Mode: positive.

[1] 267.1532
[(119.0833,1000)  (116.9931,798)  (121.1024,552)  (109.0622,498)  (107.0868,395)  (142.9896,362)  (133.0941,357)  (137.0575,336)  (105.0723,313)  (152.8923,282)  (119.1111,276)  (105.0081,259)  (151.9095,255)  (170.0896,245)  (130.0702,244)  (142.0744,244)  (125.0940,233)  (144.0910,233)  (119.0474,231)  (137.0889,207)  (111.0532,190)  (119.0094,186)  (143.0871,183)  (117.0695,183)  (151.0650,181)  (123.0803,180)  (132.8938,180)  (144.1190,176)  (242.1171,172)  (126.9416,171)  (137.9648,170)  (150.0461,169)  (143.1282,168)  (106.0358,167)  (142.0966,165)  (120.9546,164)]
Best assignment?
Fragments with one fitting formula: 117.0695 C9H9+. Eluted at 1905 s.

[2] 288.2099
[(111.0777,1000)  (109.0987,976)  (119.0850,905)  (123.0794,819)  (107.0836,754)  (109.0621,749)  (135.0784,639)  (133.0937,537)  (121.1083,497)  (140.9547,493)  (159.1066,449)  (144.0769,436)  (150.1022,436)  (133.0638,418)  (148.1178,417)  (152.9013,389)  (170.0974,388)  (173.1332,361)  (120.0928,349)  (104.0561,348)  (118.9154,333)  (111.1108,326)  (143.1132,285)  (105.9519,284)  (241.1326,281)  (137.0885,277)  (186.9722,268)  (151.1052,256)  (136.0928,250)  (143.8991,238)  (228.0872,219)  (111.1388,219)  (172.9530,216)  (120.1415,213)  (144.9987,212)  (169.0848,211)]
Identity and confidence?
No confident match or formula. Eluted at 1904 s.

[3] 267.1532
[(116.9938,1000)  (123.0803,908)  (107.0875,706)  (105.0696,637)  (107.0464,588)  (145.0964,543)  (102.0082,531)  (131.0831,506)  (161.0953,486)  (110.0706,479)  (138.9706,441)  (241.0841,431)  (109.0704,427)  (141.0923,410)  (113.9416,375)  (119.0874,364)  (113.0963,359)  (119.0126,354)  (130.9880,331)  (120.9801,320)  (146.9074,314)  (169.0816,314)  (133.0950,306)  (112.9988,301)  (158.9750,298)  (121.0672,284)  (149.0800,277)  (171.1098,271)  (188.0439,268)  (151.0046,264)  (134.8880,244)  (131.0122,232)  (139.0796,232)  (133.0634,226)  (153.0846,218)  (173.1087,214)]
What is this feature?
Fragments with one fitting formula: 113.0963 C7H13O+, 105.0696 C8H9+. Eluted at 1880 s.

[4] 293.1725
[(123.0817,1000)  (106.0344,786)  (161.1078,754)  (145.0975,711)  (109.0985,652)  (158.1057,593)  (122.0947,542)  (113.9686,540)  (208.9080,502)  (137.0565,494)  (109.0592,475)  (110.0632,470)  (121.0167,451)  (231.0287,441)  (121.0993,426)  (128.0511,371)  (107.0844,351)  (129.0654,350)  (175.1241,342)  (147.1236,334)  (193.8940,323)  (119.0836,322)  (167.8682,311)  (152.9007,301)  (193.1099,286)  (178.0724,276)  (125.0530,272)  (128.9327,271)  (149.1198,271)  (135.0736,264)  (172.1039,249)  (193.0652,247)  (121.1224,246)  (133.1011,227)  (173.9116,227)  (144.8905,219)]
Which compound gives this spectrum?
Fragments with one fitting formula: 161.1078 C10H13N2+, 147.1236 C5H15N4O+, 145.0975 C6H13N2O2+, 129.0654 C5H9N2O2+. Eluted at 1893 s.

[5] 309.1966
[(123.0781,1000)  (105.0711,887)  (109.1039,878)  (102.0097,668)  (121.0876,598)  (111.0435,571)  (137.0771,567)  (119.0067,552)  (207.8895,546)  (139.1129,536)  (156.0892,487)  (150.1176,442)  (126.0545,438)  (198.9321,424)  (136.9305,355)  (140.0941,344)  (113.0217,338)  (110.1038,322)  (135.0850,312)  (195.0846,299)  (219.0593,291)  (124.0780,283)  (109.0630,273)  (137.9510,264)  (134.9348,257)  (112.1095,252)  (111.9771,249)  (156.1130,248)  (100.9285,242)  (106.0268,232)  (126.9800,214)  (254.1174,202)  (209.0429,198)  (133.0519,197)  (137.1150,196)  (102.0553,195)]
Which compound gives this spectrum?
Fragments with one fitting formula: 102.0553 C4H8NO2+. Eluted at 1899 s.

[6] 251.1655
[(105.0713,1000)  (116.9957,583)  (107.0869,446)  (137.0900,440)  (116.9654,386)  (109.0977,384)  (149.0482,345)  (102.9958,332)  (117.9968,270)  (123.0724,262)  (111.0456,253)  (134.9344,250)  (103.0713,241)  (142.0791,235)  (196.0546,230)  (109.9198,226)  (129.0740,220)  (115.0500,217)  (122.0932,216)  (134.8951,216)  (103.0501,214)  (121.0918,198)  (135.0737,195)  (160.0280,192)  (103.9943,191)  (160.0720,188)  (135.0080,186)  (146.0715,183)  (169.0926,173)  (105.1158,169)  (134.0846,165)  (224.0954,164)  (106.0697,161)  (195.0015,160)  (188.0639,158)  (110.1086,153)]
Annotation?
Unassigned. Eluted at 1901 s.

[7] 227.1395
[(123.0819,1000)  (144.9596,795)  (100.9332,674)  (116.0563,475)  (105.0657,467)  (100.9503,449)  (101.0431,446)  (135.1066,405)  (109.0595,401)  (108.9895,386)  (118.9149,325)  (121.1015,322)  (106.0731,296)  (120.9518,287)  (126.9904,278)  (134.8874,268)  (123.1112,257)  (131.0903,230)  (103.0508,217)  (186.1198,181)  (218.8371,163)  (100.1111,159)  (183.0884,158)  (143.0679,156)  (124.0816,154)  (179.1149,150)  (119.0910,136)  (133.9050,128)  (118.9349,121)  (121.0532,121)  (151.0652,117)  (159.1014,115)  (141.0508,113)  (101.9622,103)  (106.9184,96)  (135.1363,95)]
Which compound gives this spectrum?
Fragments with one fitting formula: 159.1014 C8H15O3+, 121.1015 C9H13+, 105.0657 C3H9N2O2+. Eluted at 1892 s.

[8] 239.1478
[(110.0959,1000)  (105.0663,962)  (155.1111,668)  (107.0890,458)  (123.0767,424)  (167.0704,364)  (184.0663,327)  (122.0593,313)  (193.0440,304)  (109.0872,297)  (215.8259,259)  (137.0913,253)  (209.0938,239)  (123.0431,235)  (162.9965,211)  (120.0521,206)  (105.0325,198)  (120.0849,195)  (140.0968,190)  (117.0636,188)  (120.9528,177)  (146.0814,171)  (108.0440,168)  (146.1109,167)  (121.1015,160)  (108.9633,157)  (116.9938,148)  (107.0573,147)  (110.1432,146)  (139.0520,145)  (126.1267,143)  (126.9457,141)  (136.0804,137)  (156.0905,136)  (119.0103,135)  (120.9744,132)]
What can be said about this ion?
Fragments with one fitting formula: 121.1015 C9H13+, 110.0959 C7H12N+, 105.0663 C3H9N2O2+. Eluted at 1895 s.

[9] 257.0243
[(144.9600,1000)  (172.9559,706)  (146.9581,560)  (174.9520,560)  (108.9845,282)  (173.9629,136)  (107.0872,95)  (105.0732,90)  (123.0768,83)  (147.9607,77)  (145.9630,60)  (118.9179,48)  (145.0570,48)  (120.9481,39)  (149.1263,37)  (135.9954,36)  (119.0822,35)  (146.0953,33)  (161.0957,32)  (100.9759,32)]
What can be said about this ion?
Likely inorganic or metal-containing ion. Eluted at 1887 s.

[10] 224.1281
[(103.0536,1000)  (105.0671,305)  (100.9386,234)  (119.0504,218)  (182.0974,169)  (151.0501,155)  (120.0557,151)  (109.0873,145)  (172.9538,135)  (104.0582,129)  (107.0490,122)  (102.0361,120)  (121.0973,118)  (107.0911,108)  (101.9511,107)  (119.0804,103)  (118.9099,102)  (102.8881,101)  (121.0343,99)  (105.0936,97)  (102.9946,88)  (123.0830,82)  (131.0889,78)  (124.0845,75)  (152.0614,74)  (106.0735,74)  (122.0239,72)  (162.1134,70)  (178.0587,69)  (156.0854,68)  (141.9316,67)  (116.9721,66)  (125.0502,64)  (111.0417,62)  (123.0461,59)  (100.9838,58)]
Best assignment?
Ion formula C12H18NO3+; adduct and structure open. Some main peaks are unassigned, so the spectrum may be mixed. Eluted at 1896 s.

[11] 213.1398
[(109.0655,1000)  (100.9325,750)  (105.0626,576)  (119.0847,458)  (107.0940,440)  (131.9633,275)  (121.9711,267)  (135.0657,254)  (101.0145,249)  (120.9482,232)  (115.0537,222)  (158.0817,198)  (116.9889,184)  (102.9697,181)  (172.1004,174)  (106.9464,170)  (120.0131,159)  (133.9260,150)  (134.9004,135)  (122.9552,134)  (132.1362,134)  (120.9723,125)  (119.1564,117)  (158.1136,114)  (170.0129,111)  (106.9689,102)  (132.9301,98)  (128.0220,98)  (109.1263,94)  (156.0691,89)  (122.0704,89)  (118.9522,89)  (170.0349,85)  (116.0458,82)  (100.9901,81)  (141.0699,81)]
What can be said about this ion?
Fragments with one fitting formula: 141.0699 C11H9+, 115.0537 C9H7+. Eluted at 1908 s.

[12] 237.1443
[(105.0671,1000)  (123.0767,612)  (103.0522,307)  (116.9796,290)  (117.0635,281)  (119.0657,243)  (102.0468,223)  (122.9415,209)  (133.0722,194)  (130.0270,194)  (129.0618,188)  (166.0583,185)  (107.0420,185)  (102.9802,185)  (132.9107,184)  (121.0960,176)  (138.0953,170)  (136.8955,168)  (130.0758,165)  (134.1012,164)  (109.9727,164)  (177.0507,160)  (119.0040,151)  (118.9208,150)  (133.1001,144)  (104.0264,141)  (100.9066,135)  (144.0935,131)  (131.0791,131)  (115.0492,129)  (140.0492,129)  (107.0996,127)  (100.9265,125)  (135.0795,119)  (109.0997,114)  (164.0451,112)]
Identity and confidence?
No annotation. Eluted at 1910 s.

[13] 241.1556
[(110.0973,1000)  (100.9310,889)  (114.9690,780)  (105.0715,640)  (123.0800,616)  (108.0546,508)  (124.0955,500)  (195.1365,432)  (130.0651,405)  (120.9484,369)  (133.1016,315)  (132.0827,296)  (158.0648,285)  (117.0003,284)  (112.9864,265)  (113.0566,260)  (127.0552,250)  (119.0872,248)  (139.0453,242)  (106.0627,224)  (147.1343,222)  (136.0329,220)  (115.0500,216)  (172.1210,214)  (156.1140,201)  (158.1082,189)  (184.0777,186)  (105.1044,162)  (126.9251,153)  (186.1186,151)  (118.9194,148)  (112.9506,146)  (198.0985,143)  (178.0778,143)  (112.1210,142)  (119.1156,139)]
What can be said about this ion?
Ion formula probably C12H21N2O3+. This scan alone may not settle the call. Some main peaks are unassigned, so the spectrum may be mixed. Eluted at 1907 s.

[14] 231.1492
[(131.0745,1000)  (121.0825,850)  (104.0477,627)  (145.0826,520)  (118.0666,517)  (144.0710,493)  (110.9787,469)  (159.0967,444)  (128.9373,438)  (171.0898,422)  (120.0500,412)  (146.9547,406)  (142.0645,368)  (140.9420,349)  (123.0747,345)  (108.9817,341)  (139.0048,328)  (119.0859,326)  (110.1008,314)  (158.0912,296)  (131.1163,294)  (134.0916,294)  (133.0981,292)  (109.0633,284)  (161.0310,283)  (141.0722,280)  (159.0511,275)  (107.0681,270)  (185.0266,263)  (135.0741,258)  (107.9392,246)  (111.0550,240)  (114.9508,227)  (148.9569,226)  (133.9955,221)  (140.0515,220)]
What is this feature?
Ion formula probably C14H19N2O+. Some main peaks are unassigned, so the spectrum may be mixed. Eluted at 1888 s.

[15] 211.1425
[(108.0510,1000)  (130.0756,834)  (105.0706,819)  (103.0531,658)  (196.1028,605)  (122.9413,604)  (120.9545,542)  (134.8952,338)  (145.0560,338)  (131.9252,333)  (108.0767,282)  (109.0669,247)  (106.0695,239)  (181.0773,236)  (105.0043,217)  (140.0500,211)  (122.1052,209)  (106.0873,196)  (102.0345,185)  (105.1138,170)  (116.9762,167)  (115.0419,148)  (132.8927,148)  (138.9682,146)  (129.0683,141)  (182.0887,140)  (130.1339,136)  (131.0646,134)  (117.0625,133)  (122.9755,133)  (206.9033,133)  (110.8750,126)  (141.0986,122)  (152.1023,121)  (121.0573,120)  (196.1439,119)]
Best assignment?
Fragments with one fitting formula: 130.1339 C6H16N3+, 105.1138 C3H13N4+. Eluted at 1902 s.

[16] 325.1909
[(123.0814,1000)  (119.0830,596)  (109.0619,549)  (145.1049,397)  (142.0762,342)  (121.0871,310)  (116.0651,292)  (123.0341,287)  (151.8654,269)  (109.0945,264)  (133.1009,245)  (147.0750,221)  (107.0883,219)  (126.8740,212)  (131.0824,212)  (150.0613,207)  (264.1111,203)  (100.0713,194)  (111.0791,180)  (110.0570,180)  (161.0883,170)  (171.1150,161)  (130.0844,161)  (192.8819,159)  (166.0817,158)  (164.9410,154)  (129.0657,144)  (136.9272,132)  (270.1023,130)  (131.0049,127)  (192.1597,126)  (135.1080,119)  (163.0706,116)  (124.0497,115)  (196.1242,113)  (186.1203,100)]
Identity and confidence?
Ion formula probably C20H25N2O2+. Some main peaks are unassigned, so the spectrum may be mixed. Eluted at 1890 s.

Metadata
MS platform: 6530 QTOF/MS
This injection: run type: blank
Dataset: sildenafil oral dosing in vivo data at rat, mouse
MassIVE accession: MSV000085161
